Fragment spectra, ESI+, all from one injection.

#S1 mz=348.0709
97.028 (5, C5H5O2+), 136.062 (100, C5H6N5+ protonated adenine), 348.071 (5, C10H15N5O7P+ (precursor))
Likely adenosine 5'-monophosphate, Nc1ncnc2c1ncn2C1OC(COP(=O)(O)O)C(O)C1O (C10H14N5O7P, [M+H]+). Class: Purine nucleotides. tR 53 s.
Candidates for C10H14N5O7P [M+H]+, with the chance of each: 81% adenosine 5'-monophosphate, Nc1ncnc2c1ncn2C1OC(COP(=O)(O)O)C(O)C1O | 19% other

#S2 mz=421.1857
87.044 (57, C4H7O2+), 95.049 (48, C6H7O+), 95.086 (54, C7H11+), 107.085 (70, C8H11+), 109.065 (51, C7H9O+), 111.080 (46, C7H11O+), 119.085 (60, C9H11+), 121.101 (59), 123.080 (66, C8H11O+), 133.101 (62, C10H13+), 135.081 (55, C9H11O+), 145.101 (47, C11H13+), 149.096 (49, C10H13O+), 159.116 (48, C12H15+), 161.096 (51, C11H13O+), 171.116 (52, C13H15+), 173.096 (53, C12H13O+), 187.111 (53, C13H15O+), 269.153 (49, C18H21O2+), 329.175 (47, C20H25O4+ loss of C2H4O4), 339.160 (45, C21H23O4+ loss of CH6O4), 357.170 (81, C21H25O5+ loss of CH2O2 + H2O), 375.179 (79, C21H27O6+ loss of CH2O2), 385.160 (52), 385.206 (46), 403.167 (100), 403.223 (67), 404.171 (52)
C22H29O8+; most likely C22H28O8 as [M+H]+. No structure assigned. tR 413 s.

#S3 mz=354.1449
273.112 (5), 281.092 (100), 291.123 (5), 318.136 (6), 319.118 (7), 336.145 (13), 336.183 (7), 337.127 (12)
Candidate ion formulas, none certain: C19H20N3O4+, score 0.60. The first would be C19H19N3O4 as [M+H]+. Assuming C19H20N3O4+: assigned ions: 281.092 C16H13N2O3+, 273.112 C16H17O4+. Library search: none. tR 226 s.

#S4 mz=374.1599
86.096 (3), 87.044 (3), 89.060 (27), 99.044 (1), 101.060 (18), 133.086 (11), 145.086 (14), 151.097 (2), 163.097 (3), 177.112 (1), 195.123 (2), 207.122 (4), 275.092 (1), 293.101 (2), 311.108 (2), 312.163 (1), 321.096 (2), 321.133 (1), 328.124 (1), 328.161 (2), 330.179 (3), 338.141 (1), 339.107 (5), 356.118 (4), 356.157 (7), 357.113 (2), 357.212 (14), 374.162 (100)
By mass alone: 163.097 C7H15O4+, 151.097 C6H15O4+, 145.086 C7H13O3+, 133.086 C6H13O3+, 101.060 C5H9O2+, 99.044 C5H7O2+, 89.060 C4H9O2+, 87.044 C4H7O2+, 86.096 C5H12N+. Possible markers: 133.086 (polyethylene glycol unit), 89.060 (polyethylene glycol unit). No formula scored well. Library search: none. tR 177 s.

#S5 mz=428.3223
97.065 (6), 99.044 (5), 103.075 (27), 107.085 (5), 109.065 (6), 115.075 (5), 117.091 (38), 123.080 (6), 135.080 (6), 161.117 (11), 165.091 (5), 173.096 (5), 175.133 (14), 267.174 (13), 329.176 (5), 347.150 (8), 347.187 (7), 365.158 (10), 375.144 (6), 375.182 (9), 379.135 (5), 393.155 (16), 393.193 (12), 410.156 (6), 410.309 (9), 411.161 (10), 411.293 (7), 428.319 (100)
By mass alone: 165.091 C10H13O2+, 161.117 C8H17O3+, 135.080 C9H11O+, 123.080 C8H11O+, 117.091 C6H13O2+, 115.075 C6H11O2+, 109.065 C7H9O+, 107.085 C8H11+, 103.075 C5H11O2+, 99.044 C5H7O2+, 97.065 C6H9O+. No formula scored well. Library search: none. tR 387 s.

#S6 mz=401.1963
83.086 (12, C6H11+), 95.085 (7, C7H11+), 97.101 (8, C7H13+), 107.085 (8, C8H11+), 109.065 (6, C7H9O+), 111.080 (8, C7H11O+), 121.101 (6), 123.080 (6, C8H11O+), 125.096 (12, C8H13O+), 133.101 (6, C10H13+), 135.081 (7, C9H11O+), 145.101 (7, C11H13+), 161.096 (7, C11H13O+), 175.096 (7, C8H15O4+), 189.091 (16, C12H13O2+), 189.112 (6, C9H17O4+), 203.106 (6, C13H15O2+), 269.153 (5, C18H21O2+), 327.159 (6, C20H23O4+ loss of C3H6O2), 337.179 (7, C22H25O3+ loss of CH2O2 + H2O), 341.175 (7, C21H25O4+ loss of C2H4O2), 345.169 (7, C20H25O5+ loss of C3H4O), 355.190 (8, C22H27O4+ loss of CH2O2), 359.186 (8, C21H27O5+ loss of C2H2O), 365.174 (6, C23H25O4+ loss of 2 H2O), 383.147 (7), 383.187 (18), 401.196 (100, C23H29O6+ (precursor))
Ion formula C23H29O6+; adduct and structure open. tR 450 s.
Candidates for C23H28O6 [M+H]+, with the chance of each: 18% CC12CCC(=O)C=C1CC(C(=O)O)C1C3CCC4(CCC(=O)O4)C3(C)CC3OC312 | 6% CC12CC3OC34C(C3CC5(CC(=O)CCC54C)OC3=O)C1CCC21CCC(=O)O1 | 76% other

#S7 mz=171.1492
79.054 (5, C6H7+ loss of C3H12N2O), 81.070 (3, C6H9+ loss of C3H10N2O), 83.049 (4, C5H7O+ loss of C4H12N2), 83.086 (21, C6H11+ loss of C3H8N2O), 89.071 (70, C3H9N2O+ loss of C6H10), 93.070 (10, C7H9+ loss of C2H10N2O), 95.049 (3), 95.085 (6, C7H11+ loss of C2H8N2O), 97.065 (7, C6H9O+ loss of C3H10N2), 97.101 (5, C7H13+ loss of C2H6N2O), 100.112 (7, C6H14N+ loss of C3H5NO), 107.085 (11, C8H11+ loss of CH8N2O), 109.101 (3, C8H13+ loss of CH6N2O), 111.044 (9), 111.080 (12, C7H11O+ loss of C2H8N2), 125.059 (3), 125.096 (11, C8H13O+ loss of CH6N2), 130.123 (18, C7H16NO+ loss of C2H3N), 135.117 (5), 139.039 (8), 143.085 (7), 143.126 (5), 153.091 (8), 156.093 (7), 171.149 (100, C9H19N2O+ (precursor))
C9H19N2O+; most likely C9H18N2O as [M+H]+. No structure assigned. tR 337 s.
Candidates for C9H18N2O [M+H]+, with the chance of each: 24% 3-Cyclohexyl-1,1-dimethylurea, CN(C)C(=O)NC1CCCCC1 | 5% 1-Cyclohexyl-3-ethylurea, CCNC(=O)NC1CCCCC1 | 71% other

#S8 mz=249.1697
87.044 (100, C4H7O2+), 124.076 (16), 126.091 (5), 161.096 (4, C11H13O+ loss of CH12O4), 175.111 (6), 203.106 (14), 217.097 (14), 231.064 (6), 231.098 (5)
Best ion formula, uncertain: C12H25O5+. This spectrum alone may not be enough to confirm it. tR 292 s.

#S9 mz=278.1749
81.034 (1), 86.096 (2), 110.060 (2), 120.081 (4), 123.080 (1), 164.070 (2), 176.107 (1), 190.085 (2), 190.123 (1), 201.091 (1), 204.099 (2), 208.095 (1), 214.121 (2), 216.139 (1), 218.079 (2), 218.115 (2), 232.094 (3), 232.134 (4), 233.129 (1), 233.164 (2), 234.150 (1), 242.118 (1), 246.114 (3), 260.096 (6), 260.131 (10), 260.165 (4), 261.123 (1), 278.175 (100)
Best ion formula, uncertain: C16H24NO3+. tR 217 s.

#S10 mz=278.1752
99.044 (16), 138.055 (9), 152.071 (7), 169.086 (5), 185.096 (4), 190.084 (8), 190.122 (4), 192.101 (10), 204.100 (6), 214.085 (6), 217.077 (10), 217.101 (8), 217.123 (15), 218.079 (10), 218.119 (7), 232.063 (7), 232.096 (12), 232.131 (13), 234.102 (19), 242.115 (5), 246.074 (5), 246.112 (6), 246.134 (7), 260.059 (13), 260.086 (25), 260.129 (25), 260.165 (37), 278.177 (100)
C16H24NO3+; most likely C16H23NO3 as [M+H]+. No structure assigned. tR 289 s.

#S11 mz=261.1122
81.070 (8, C6H9+), 109.101 (9, C8H13+), 119.085 (10, C9H11+), 131.049 (13, C9H7O+), 137.096 (8, C9H13O+), 145.101 (10, C11H13+), 147.092 (17), 159.080 (8, C11H11O+), 166.094 (17), 173.096 (13, C12H13O+ loss of C3H4O3), 173.132 (8, C13H17+ loss of C2O4), 174.103 (18), 186.149 (9), 187.111 (11, C13H15O+ loss of C2H2O3), 189.054 (100, C11H9O3+ loss of C4H8O), 200.082 (17), 201.089 (12), 201.126 (10), 212.100 (9), 215.069 (11, C13H11O3+ loss of C2H6O), 215.105 (17), 215.140 (8), 219.065 (10, C12H11O4+ loss of C3H6), 233.080 (13, C13H13O4+ loss of C2H4), 243.063 (12), 243.100 (33), 243.139 (11), 261.112 (44, C15H17O4+ (precursor))
C15H17O4+; most likely C15H16O4 as [M+H]+. No structure assigned. tR 348 s.

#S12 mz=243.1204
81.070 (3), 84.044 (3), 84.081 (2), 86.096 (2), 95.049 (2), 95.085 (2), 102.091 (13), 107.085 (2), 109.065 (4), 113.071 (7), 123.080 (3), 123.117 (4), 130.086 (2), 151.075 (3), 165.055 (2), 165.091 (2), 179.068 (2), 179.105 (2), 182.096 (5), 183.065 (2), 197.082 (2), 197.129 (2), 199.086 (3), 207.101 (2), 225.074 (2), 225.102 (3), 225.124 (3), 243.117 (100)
Precursor loses CH2O2 + H2O to 179.105. By mass alone: 113.071 C5H9N2O+, 107.085 C8H11+, 102.091 C5H12NO+, 86.096 C5H12N+, 84.081 C5H10N+, 84.044 C4H6NO+, 81.070 C6H9+. Possible markers: 84.081 (lysine or pipecolate immonium), 84.044 (glutamate or glutamine fragment). No formula scored well. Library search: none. tR 189 s.

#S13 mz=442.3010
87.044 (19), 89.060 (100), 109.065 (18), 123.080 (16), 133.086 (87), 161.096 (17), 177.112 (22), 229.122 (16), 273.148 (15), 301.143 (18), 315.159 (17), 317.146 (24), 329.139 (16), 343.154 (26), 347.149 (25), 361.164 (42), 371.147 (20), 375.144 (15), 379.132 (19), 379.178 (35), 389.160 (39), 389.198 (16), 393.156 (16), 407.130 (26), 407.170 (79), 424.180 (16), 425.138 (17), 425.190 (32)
Best ion formula, uncertain: C20H44NO9+. This spectrum alone may not be enough to confirm it. Much of the strong signal is not assigned to this ion. tR 353 s.

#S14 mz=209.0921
77.060 (9, C3H9O2+), 87.044 (90, C4H7O2+), 89.060 (34, C4H9O2+), 94.065 (42, C6H8N+ (piece *c1ccccc1N)), 99.008 (5, C4H3O3+), 103.039 (100, C4H7O3+), 103.075 (20), 107.070 (7), 118.065 (7, C8H8N+ loss of C2H5NO3), 120.044 (11, C7H6NO+ (piece *C(=O)c1ccccc1N)), 121.065 (8, C8H9O+ loss of C2H4N2O2), 133.086 (6), 136.076 (22, C8H10NO+ (piece *CC(=O)c1ccccc1N)), 146.060 (34, C9H8NO+ loss of CH5NO2), 150.055 (16, C8H8NO2+ loss of C2H5NO), 163.097 (40), 163.122 (4), 164.070 (7, C9H10NO2+ loss of CH3NO), 174.055 (18, C10H8NO2+ loss of H2O + NH3), 181.097 (4, C9H13N2O2+ loss of CO), 191.081 (32, C10H11N2O2+ loss of H2O), 191.119 (6), 192.065 (30, C10H10NO3+ loss of NH3)
Likely Kynurenine, Nc1ccccc1C(=O)CC(N)C(=O)O (C10H12N2O3, [M+H]+). tR 106 s.
Candidates for C10H12N2O3 [M+H]+, with the chance of each: 77% Kynurenine, Nc1ccccc1C(=O)CC(N)C(=O)O | 23% other

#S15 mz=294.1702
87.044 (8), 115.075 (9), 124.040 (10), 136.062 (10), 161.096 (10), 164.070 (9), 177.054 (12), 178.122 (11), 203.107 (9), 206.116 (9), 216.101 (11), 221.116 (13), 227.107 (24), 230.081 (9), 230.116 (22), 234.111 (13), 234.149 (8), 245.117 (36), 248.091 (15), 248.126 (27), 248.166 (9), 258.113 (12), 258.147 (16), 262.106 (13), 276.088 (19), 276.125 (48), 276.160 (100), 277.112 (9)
Precursor loses H2O to 276.160. By mass alone: 161.096 C11H13O+, 136.062 C5H6N5+, 124.040 C6H6NO2+, 115.075 C6H11O2+, 87.044 C4H7O2+. No formula scored well. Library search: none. tR 270 s.

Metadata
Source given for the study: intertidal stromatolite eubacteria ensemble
Mass spectrometer: Q Exactive
Preparation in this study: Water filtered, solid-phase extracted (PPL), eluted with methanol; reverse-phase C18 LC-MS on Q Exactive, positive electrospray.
Setting: stromatolite barrage pool
Method: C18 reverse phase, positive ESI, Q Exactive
Material: pool water (dissolved organic matter)
Site: S2
Extract: methanol (100%)
Dataset: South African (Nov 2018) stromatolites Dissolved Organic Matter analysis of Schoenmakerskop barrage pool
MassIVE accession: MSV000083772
